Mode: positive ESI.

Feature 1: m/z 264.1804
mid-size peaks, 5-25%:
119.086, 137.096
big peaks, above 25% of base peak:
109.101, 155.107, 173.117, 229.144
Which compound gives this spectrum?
A weak lead: MG 9:1;O, C12H22O5, [M+NH4]+. (p = 0.57). Retention 2.7 min.
Peak assignments: m/z 229.144 C12H21O4+ loss of H2O + NH3; m/z 173.117 C9H17O3+ loss of C3H9NO2; m/z 155.107 C9H15O2+; m/z 137.096 C9H13O+; m/z 119.086 C9H11+; m/z 109.101 C8H13+

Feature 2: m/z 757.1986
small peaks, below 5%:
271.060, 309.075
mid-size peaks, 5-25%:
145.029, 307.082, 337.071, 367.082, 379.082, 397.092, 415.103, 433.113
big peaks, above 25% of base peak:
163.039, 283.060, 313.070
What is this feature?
[M+H]+ of C36H36O18; a weak lead is O=C(C=Cc1ccc(O)c(O)c1)OCC1OC(OC2C(c3c(O)cc4oc(-c5ccc(O)cc5)cc(=O)c4c3O)OC(CO)C(O)C2O)C(O)C(O)C1O or something close to it. Class: Flavonoids. (p = 0.53). Retention 2.5 min.
Peak assignments: m/z 433.113 C21H21O10+; m/z 415.103 C21H19O9+; m/z 397.092 C21H17O8+; m/z 379.082 C21H15O7+; m/z 367.082 C20H15O7+; m/z 337.071 C19H13O6+; m/z 313.070 C17H13O6+; m/z 309.075 C18H13O5+; m/z 307.082 C15H15O7+; m/z 283.060 C16H11O5+; m/z 271.060 C15H11O5+; m/z 163.039 C9H7O3+; m/z 145.029 C9H5O2+
Chance of each structure for C36H36O18 [M+H]+: 0.23 O=C(C=Cc1ccc(O)c(O)c1)OCC1OC(OC2C(c3c(O)cc4oc(-c5ccc(O)cc5)cc(=O)c4c3O)OC(CO)C(O)C2O)C(O)C(O)C1O; 0.08 Isovitexin 7-O-(6'''-caffeoyl)-glucopyranoside, O=C(C=Cc1ccc(O)c(O)c1)OCC1OC(Oc2cc3oc(-c4ccc(O)cc4)cc(=O)c3c(O)c2C2OC(CO)C(O)C(O)C2O)C(O)C(O)C1O; 0.69 something else

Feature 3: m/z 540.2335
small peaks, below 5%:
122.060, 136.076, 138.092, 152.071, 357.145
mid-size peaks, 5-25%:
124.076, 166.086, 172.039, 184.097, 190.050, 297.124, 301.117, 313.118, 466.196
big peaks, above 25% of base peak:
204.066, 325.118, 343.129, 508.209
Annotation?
Best ion formula, uncertain: C28H34N3O8+. (p = 0.66). Retention 2.7 min.
Peak assignments: m/z 508.209 C27H30N3O7+ loss of CH4O; m/z 466.196 C25H28N3O6+ loss of C3H6O2; m/z 357.145 C19H21N2O5+; m/z 343.129 C18H19N2O5+; m/z 325.118 C18H17N2O4+; m/z 313.118 C17H17N2O4+; m/z 301.117 C16H17N2O4+; m/z 297.124 C17H17N2O3+; m/z 204.066 C11H10NO3+; m/z 190.050 C10H8NO3+; m/z 184.097 C9H14NO3+; m/z 172.039 C10H6NO2+; m/z 166.086 C9H12NO2+; m/z 152.071 C8H10NO2+; m/z 138.092 C8H12NO+; m/z 136.076 C8H10NO+; m/z 124.076 C7H10NO+; m/z 122.060 C7H8NO+

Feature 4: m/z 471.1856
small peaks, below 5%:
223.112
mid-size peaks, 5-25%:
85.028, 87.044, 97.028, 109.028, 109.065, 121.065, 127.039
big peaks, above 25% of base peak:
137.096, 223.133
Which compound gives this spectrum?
Best ion formula, uncertain: C22H31O11+. (p = 0.78). Retention 2.6 min.
Peak assignments: m/z 223.133 C13H19O3+; m/z 223.112 C16H15O+; m/z 137.096 C9H13O+; m/z 127.039 C6H7O3+; m/z 121.065 C8H9O+; m/z 109.065 C7H9O+; m/z 109.028 C6H5O2+; m/z 97.028 C5H5O2+; m/z 87.044 C4H7O2+; m/z 85.028 C4H5O2+

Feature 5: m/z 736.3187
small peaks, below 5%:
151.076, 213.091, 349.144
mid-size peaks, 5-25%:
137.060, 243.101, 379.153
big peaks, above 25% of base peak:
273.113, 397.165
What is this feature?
Best ion formula, uncertain: C37H46N5O11+. This ion alone may not settle the call. (p = 0.82). Retention 2.6 min.
Peak assignments: m/z 379.153 C23H23O5+; m/z 243.101 C15H15O3+; m/z 213.091 C14H13O2+; m/z 151.076 C9H11O2+; m/z 137.060 C8H9O2+

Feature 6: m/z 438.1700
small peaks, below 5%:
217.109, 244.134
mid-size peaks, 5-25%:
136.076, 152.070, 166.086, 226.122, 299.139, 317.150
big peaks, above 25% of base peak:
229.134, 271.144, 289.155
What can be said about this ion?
Tentative formulas, best first: C20H28N3O6S+ (score 0.68, explains 98%). If right, neutral C20H27N3O6S, [M+H]+. Under C20H28N3O6S+: fragments: 317.150 C17H21N2O4+, 299.139 C17H19N2O3+, 289.155 C16H21N2O3+, 271.144 C16H19N2O2+, 244.134 C15H18NO2+, 229.134 C14H17N2O+, 166.086 C9H12NO2+, 152.070 C8H10NO2+, 136.076 C8H10NO+. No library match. Retention 2.4 min.

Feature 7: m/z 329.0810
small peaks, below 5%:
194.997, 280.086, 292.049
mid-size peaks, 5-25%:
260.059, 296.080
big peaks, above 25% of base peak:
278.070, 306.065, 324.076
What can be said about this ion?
Reads as metal adduct ion. (p = 0.52). Retention 2.6 min.

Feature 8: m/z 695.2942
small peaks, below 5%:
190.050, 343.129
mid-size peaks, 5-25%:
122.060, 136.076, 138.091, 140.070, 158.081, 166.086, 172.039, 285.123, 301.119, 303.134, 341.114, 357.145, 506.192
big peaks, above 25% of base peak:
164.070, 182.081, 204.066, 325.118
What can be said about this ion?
C35H43N4O11+; most likely C35H42N4O11 as [M+H]+. No structure assigned. (p = 0.88). Retention 2.7 min.
Peak assignments: m/z 506.192 C27H28N3O7+; m/z 357.145 C19H21N2O5+; m/z 343.129 C18H19N2O5+; m/z 341.114 C18H17N2O5+; m/z 325.118 C18H17N2O4+; m/z 303.134 C16H19N2O4+; m/z 301.119 C16H17N2O4+; m/z 285.123 C16H17N2O3+; m/z 204.066 C11H10NO3+; m/z 190.050 C10H8NO3+; m/z 182.081 C9H12NO3+; m/z 172.039 C10H6NO2+; m/z 166.086 C9H12NO2+; m/z 164.070 C9H10NO2+; m/z 158.081 C7H12NO3+; m/z 140.070 C7H10NO2+; m/z 138.091 C8H12NO+; m/z 136.076 C8H10NO+; m/z 122.060 C7H8NO+

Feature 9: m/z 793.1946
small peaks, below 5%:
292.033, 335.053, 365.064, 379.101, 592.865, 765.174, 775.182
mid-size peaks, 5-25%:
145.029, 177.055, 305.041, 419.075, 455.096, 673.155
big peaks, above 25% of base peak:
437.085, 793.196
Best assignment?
[M+Na]+ of C37H38O18; a weak lead is 6'''-Feruloylsaponarin, COc1cc(C=CC(=O)OCC2OC(Oc3cc4oc(-c5ccc(O)cc5)cc(=O)c4c(O)c3C3OC(CO)C(O)C(O)C3O)C(O)C(O)C2O)ccc1O or something close to it. Class: Flavonoids. (p = 0.53). Retention 2.7 min.
Peak assignments: m/z 793.196 C37H38NaO18+ (precursor); m/z 775.182 C37H36NaO17+ loss of H2O; m/z 437.085 C21H18NaO9+; m/z 379.101 C16H20NaO9+; m/z 365.064 C18H14NaO7+; m/z 335.053 C17H12NaO6+; m/z 305.041 C16H10NaO5+; m/z 177.055 C10H9O3+; m/z 145.029 C9H5O2+
Chance of each structure for C37H38O18 [M+Na]+: 0.27 2''-O-(6-feruloylglucosyl)isovitexin, COc1cc(C=CC(=O)OCC2OC(OC3C(c4c(O)cc5oc(-c6ccc(O)cc6)cc(=O)c5c4O)OC(CO)C(O)C3O)C(O)C(O)C2O)ccc1O; 0.12 6'''-Feruloylsaponarin, COc1cc(C=CC(=O)OCC2OC(Oc3cc4oc(-c5ccc(O)cc5)cc(=O)c4c(O)c3C3OC(CO)C(O)C(O)C3O)C(O)C(O)C2O)ccc1O; 0.61 something else

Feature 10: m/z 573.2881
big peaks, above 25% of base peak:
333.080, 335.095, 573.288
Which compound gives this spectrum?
C26H46NaO12+; most likely C26H46O12 as [M+Na]+. No structure assigned. (p = 0.78). Retention 2.7 min.
Peak assignments: m/z 573.288 C26H46NaO12+ (precursor); m/z 335.095 C11H20NaO10+; m/z 333.080 C11H18NaO10+

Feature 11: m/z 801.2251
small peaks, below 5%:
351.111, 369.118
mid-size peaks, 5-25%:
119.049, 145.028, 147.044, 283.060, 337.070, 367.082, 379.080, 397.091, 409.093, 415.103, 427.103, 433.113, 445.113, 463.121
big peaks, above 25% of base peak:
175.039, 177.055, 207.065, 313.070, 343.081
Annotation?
[M+H]+ of C38H40O19; a weak lead is 6'''-O-Sinapoylsaponarin, COc1cc(C=CC(=O)OCC2OC(Oc3cc4oc(-c5ccc(O)cc5)cc(=O)c4c(O)c3C3OC(CO)C(O)C(O)C3O)C(O)C(O)C2O)cc(OC)c1O or something close to it. Class: Flavonoids. (p = 0.52). Retention 2.6 min.
Peak assignments: m/z 445.113 C22H21O10+; m/z 433.113 C21H21O10+; m/z 427.103 C22H19O9+; m/z 415.103 C21H19O9+; m/z 409.093 C22H17O8+; m/z 397.091 C21H17O8+; m/z 379.080 C21H15O7+; m/z 369.118 C17H21O9+; m/z 367.082 C20H15O7+; m/z 343.081 C18H15O7+; m/z 337.070 C19H13O6+; m/z 313.070 C17H13O6+; m/z 283.060 C16H11O5+; m/z 207.065 C11H11O4+; m/z 177.055 C10H9O3+; m/z 175.039 C10H7O3+; m/z 147.044 C9H7O2+; m/z 145.028 C9H5O2+; m/z 119.049 C8H7O+
Chance of each structure for C38H40O19 [M+H]+: 0.15 6'''-O-Sinapoylsaponarin, COc1cc(C=CC(=O)OCC2OC(Oc3cc4oc(-c5ccc(O)cc5)cc(=O)c4c(O)c3C3OC(CO)C(O)C(O)C3O)C(O)C(O)C2O)cc(OC)c1O; 0.09 2''-O-(6-sinapoylglucosyl)isovitexin, COc1cc(C=CC(=O)OCC2OC(OC3C(c4c(O)cc5oc(-c6ccc(O)cc6)cc(=O)c5c4O)OC(CO)C(O)C3O)C(O)C(O)C2O)cc(OC)c1O; 0.76 something else

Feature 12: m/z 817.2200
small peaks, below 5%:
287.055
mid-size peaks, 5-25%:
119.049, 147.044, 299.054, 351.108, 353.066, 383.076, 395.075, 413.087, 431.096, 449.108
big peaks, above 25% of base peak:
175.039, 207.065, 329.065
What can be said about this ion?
[M+H]+ of C38H40O20; a weak lead is 7-O-(6-sinapoylglucosyl)isoorientin, COc1cc(C=CC(=O)OCC2OC(Oc3cc4oc(-c5ccc(O)c(O)c5)cc(=O)c4c(O)c3C3OC(CO)C(O)C(O)C3O)C(O)C(O)C2O)cc(OC)c1O or something close to it. Class: Flavonoids. (p = 0.53). Retention 2.4 min.
Peak assignments: m/z 449.108 C21H21O11+; m/z 431.096 C21H19O10+; m/z 413.087 C21H17O9+; m/z 395.075 C21H15O8+; m/z 383.076 C20H15O8+; m/z 353.066 C19H13O7+; m/z 351.108 C17H19O8+; m/z 329.065 C17H13O7+; m/z 299.054 C16H11O6+; m/z 287.055 C15H11O6+; m/z 207.065 C11H11O4+; m/z 175.039 C10H7O3+; m/z 147.044 C9H7O2+; m/z 119.049 C8H7O+
Chance of each structure for C38H40O20 [M+H]+: 0.27 7-O-(6-sinapoylglucosyl)isoorientin, COc1cc(C=CC(=O)OCC2OC(Oc3cc4oc(-c5ccc(O)c(O)c5)cc(=O)c4c(O)c3C3OC(CO)C(O)C(O)C3O)C(O)C(O)C2O)cc(OC)c1O; 0.73 something else

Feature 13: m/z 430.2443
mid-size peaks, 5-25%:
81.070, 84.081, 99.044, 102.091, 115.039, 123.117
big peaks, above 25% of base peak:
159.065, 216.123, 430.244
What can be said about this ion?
Likely COC(=O)CCC(=O)OCCN1C(C)(C)CC(OC(=O)CCC(=O)OC)CC1(C)C (C21H35NO8, [M+H]+). Class: Carboxylic acids and derivatives. (p = 0.78). Retention 2.6 min.
Peak assignments: m/z 430.244 C21H36NO8+ (precursor); m/z 216.123 C10H18NO4+; m/z 159.065 C7H11O4+ (piece *CCOC(=O)CCC(=O)OC); m/z 123.117 C9H15+; m/z 115.039 C5H7O3+ (piece *C(=O)CCC(=O)OC); m/z 102.091 C5H12NO+; m/z 99.044 C5H7O2+; m/z 84.081 C5H10N+ tetrahydropyridinium (piperidine type); m/z 81.070 C6H9+
Chance of each structure for C21H35NO8 [M+H]+: 0.78 COC(=O)CCC(=O)OCCN1C(C)(C)CC(OC(=O)CCC(=O)OC)CC1(C)C; 0.22 something else

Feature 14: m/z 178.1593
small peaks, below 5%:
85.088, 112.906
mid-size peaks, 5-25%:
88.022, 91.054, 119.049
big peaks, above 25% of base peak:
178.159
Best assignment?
Best ion formula, uncertain: C12H20N+. Retention 2.8 min.

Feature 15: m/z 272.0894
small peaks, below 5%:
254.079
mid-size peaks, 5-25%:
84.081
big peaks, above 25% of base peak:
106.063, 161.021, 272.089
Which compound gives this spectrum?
C13H15NNaO4+; most likely C13H15NO4 as [M+Na]+. No structure assigned. (p = 0.78). Retention 2.5 min.
Peak assignments: m/z 272.089 C13H15NNaO4+ (precursor); m/z 254.079 C13H13NNaO3+ loss of H2O; m/z 161.021 C7H6NaO3+; m/z 106.063 C5H9NNa+; m/z 84.081 C5H10N+
Chance of each structure for C13H15NO4 [M+Na]+: 0.17 1-(3-hydroxybenzoyl)piperidine-2-carboxylic acid, O=C(O)C1CCCCN1C(=O)c1cccc(O)c1; 0.83 something else

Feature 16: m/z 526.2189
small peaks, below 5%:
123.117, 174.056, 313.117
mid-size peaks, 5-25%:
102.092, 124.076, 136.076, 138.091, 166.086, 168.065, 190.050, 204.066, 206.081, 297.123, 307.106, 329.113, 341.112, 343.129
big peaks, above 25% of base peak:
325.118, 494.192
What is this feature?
C27H32N3O8+; most likely C27H31N3O8 as [M+H]+. No structure assigned. (p = 0.78). Retention 2.7 min.
Peak assignments: m/z 494.192 C26H28N3O7+ loss of CH4O; m/z 343.129 C18H19N2O5+; m/z 329.113 C17H17N2O5+; m/z 325.118 C18H17N2O4+; m/z 313.117 C17H17N2O4+; m/z 297.123 C17H17N2O3+; m/z 206.081 C11H12NO3+; m/z 204.066 C11H10NO3+; m/z 190.050 C10H8NO3+; m/z 174.056 C10H8NO2+; m/z 168.065 C8H10NO3+; m/z 166.086 C9H12NO2+; m/z 138.091 C8H12NO+; m/z 136.076 C8H10NO+; m/z 124.076 C7H10NO+; m/z 123.117 C9H15+; m/z 102.092 C5H12NO+

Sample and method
Sample origin: Cucumis melo
Acquired on: q-exactive
Sample: treatment: untreated seeds (control); material: stem; time: 45 days plant
Dataset: Bacterized plants 2 - control and 3610
